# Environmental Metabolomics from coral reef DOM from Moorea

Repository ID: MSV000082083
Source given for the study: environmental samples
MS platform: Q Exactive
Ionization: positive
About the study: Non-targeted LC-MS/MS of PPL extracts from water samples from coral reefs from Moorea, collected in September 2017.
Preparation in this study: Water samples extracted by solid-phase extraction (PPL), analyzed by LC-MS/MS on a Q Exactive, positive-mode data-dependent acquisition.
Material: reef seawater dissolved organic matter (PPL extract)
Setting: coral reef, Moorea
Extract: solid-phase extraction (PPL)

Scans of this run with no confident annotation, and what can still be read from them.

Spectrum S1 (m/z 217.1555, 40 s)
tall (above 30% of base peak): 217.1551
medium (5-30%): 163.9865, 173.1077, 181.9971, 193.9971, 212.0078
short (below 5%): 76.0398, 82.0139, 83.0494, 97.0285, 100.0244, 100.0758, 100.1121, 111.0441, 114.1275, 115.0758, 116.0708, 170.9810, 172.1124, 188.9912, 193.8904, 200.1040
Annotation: Small ions: 116.0708 C5H10NO2+, 115.0758 C6H11O2+, 114.1275 C7H16N+, 100.1121 C6H14N+, 100.0758 C5H10NO+, 83.0494 C5H7O+, 76.0398 C2H6NO2+. No confident formula. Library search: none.

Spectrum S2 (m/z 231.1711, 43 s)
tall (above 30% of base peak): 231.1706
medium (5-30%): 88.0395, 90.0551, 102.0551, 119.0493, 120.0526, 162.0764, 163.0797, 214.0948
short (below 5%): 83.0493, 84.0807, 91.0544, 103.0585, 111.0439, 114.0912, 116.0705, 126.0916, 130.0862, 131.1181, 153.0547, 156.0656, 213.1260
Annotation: Small ions: 131.1181 C6H15N2O+, 130.0862 C6H12NO2+, 126.0916 C7H12NO+, 116.0705 C5H10NO2+, 114.0912 C6H12NO+, 102.0551 C4H8NO2+, 90.0551 C3H8NO2+, 88.0395 C3H6NO2+, 84.0807 C5H10N+, 83.0493 C5H7O+. No confident formula. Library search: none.

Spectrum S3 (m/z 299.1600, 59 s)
tall (above 30% of base peak): 240.1474 [C12H20N2O3+•], 299.1620 [C14H23N2O5+ (precursor)]
medium (5-30%): 281.1130
short (below 5%): 83.0494 [C5H7O+], 93.0704, 95.0493, 97.0285, 111.0443, 119.0856, 122.0719, 126.0315, 128.0710, 150.0919, 166.0865, 173.0966, 191.1181, 197.0917 [C9H13N2O3+ loss of C5H10O2], 225.1242, 253.1189 [C12H17N2O4+ loss of C2H6O], 281.1519, 282.0975, 284.1371
Annotation: Ion C14H23N2O5+, likely [M+H]+ of C14H22N2O5; structure open. This scan alone may not settle the call.

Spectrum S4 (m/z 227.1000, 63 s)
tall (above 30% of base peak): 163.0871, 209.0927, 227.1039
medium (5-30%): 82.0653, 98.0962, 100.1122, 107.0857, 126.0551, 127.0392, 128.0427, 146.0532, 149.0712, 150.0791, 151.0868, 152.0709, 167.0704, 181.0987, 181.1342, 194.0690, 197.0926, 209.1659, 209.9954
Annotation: Small ions: 100.1122 C6H14N+, 98.0962 C6H12N+, 82.0653 C5H8N+. No confident formula. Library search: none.

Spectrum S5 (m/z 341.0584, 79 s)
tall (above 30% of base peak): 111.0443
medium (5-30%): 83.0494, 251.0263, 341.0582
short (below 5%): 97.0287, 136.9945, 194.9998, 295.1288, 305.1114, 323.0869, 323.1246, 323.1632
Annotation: Small ions: 111.0443 C6H7O2+, 83.0494 C5H7O+. Ranked ion formulas (unconfirmed): C19H14ClO4+ (score 0.23, explains 71%). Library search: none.

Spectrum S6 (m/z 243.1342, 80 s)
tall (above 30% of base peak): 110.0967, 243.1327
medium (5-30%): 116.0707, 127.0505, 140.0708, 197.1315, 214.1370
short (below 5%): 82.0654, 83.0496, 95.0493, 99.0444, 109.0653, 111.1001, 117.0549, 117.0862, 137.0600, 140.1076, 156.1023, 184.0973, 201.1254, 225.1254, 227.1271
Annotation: Small ions: 156.1023 C8H14NO2+, 140.1076 C8H14NO+, 140.0708 C7H10NO2+, 137.0600 C8H9O2+, 127.0505 C5H7N2O2+, 117.0549 C5H9O3+, 116.0707 C5H10NO2+, 110.0967 C7H12N+, 109.0653 C7H9O+, 99.0444 C5H7O2+, 95.0493 C6H7O+, 83.0496 C5H7O+, 82.0654 C5H8N+. No confident formula. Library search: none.

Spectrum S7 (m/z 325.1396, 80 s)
tall (above 30% of base peak): 325.1415 [C15H21N2O6+ (precursor)]
medium (5-30%): 279.0976 [C13H15N2O5+ loss of C2H6O], 289.1172, 307.0919, 307.1290 [C15H19N2O5+ loss of H2O]
short (below 5%): 75.0443 [C3H7O2+], 85.0289 [C4H5O2+], 110.0599 [C6H8NO+], 111.0443 [C6H7O2+], 152.0717 [C8H10NO2+ loss of C7H11NO4], 159.0811 [C11H11O+ loss of C4H10N2O5], 191.0823 [C10H11N2O2+ loss of C5H10O4], 193.0988, 244.0976 [C14H14NO3+ loss of CH7NO3], 261.0890, 261.1239 [C14H17N2O3+ loss of CH2O2 + H2O], 263.1031 [C13H15N2O4+ loss of C2H6O2], 279.1354 [C14H19N2O4+ loss of CH2O2], 289.0827, 290.1006, 307.1650, 308.1161
Annotation: Ion C15H21N2O6+, likely [M+H]+ of C15H20N2O6; structure open. This scan alone may not settle the call.
Chance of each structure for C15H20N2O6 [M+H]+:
  Quinoxalinedione + 2Methyl +, Cc1cc2[nH]c(=O)c(=O)n(CC(O)C(O)C(O)CO)c2cc1C 24%
  none of these 76%

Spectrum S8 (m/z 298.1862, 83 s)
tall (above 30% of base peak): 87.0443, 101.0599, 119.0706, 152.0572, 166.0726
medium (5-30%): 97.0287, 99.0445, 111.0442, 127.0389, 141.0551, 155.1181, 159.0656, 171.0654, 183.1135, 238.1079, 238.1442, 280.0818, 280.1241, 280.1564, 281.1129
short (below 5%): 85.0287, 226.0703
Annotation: Small ions: 166.0726 C6H8N5O+, 155.1181 C8H15N2O+, 119.0706 C5H11O3+, 97.0287 C5H5O2+, 87.0443 C4H7O2+. No confident formula. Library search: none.

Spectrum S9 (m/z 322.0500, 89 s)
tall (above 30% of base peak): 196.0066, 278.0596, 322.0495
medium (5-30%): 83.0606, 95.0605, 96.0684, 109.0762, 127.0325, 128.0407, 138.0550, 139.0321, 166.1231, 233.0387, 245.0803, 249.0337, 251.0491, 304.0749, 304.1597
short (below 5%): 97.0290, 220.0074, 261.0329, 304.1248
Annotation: Losses from the precursor: CO2 to 278.0596. Ranked ion formulas (unconfirmed): C13H12N3O5S+ (score 0.84, explains 81%). If right, neutral C13H11N3O5S, [M+H]+. Under C13H12N3O5S+: fragment formulas: 278.0596 C12H12N3O3S+, 261.0329 C12H9N2O3S+, 251.0491 C11H11N2O3S+, 249.0337 C11H9N2O3S+, 233.0387 C11H9N2O2S+, 220.0074 C10H6NO3S+, 196.0066 C8H6NO3S+, 139.0321 C6H7N2S+, 138.0550 C7H8NO2+, 127.0325 C5H7N2S+, 97.0290 C5H5O2+, 95.0605 C5H7N2+, 83.0606 C4H7N2+. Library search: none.

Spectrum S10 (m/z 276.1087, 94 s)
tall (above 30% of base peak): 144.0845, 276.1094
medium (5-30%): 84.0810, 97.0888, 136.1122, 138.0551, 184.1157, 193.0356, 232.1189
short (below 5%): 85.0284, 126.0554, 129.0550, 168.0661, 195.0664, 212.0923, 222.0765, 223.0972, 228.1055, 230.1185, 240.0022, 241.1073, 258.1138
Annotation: Ion formula probably C11H18NO7+. This scan alone may not settle the call.

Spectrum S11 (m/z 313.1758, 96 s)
tall (above 30% of base peak): 313.1768 [C15H25N2O5+ (precursor)]
medium (5-30%): 254.1628 [C13H22N2O3+•]
short (below 5%): 81.0449 [C4H5N2+], 86.0966 [C5H12N+], 122.0715, 123.0790, 130.0864 [C6H12NO2+ loss of C9H13NO3], 139.0989, 156.1023 [C8H14NO2+ loss of C7H11NO3], 160.0763, 168.1026 [C9H14NO2+ loss of C6H11NO3], 192.1027, 223.1445 [C12H19N2O2+ loss of C3H6O3], 225.1368, 239.1400 [C12H19N2O3+ loss of C3H6O2], 278.1034, 285.1012, 295.0908, 295.1285, 295.1621, 296.1168, 298.1536
Annotation: Ion formula probably C15H25N2O5+.

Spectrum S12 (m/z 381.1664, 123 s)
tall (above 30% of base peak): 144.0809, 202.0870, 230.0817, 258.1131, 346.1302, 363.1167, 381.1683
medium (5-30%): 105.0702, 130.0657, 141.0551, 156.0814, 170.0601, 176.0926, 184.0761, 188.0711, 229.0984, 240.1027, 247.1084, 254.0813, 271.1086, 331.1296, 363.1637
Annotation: Losses from the precursor: H2O + NH3 to 346.1302. Small ions: 156.0814 C11H10N+, 144.0809 C10H10N+, 141.0551 C7H9O3+, 130.0657 C9H8N+, 105.0702 C8H9+. Often a marker: 130.0657 (indole methylene); isomers are possible. No confident formula. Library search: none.

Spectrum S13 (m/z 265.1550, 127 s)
tall (above 30% of base peak): 265.1558 [C14H21N2O3+ (precursor)]
medium (5-30%): 193.1342 [C11H17N2O+ loss of C3H4O2], 201.1031 [C12H13N2O+ loss of C2H8O2], 219.1156, 219.1500 [C13H19N2O+ loss of CH2O2], 247.1089, 247.1446 [C14H19N2O2+ loss of H2O]
short (below 5%): 87.0445 [C4H7O2+ loss of C10H14N2O], 102.0551 [C4H8NO2+ loss of C10H13NO], 111.0443 [C6H7O2+ loss of C8H14N2O], 122.0603 [C7H8NO+ loss of C7H13NO2], 124.0759 [C7H10NO+ loss of C7H11NO2], 177.1037, 202.1235 [C13H16NO+ loss of CH5NO2], 203.1184 [C12H15N2O+ loss of C2H6O2], 204.1028 [C12H14NO2+ loss of C2H7NO], 205.0984 [C11H13N2O2+ loss of C3H8O], 205.1357, 220.1341 [C13H18NO2+ loss of CH3NO], 221.1289 [C12H17N2O2+ loss of C2H4O], 229.1002, 248.0914
Annotation: Ion formula probably C14H21N2O3+.

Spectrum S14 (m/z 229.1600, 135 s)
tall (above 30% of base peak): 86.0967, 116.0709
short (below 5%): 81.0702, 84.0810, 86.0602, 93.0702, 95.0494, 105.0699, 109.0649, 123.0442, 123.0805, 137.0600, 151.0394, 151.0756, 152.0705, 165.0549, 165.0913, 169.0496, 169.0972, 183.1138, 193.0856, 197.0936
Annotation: No confident formula. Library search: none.

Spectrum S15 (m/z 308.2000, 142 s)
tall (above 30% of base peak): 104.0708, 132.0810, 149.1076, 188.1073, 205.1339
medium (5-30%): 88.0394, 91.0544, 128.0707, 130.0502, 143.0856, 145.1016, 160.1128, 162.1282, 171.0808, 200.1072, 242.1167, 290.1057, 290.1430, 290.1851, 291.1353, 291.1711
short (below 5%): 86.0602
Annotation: Small ions: 162.1282 C11H16N+, 160.1128 C11H14N+, 145.1016 C11H13+, 143.0856 C11H11+, 132.0810 C9H10N+, 104.0708 C4H10NO2+, 91.0544 C7H7+, 88.0394 C3H6NO2+. No confident formula. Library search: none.
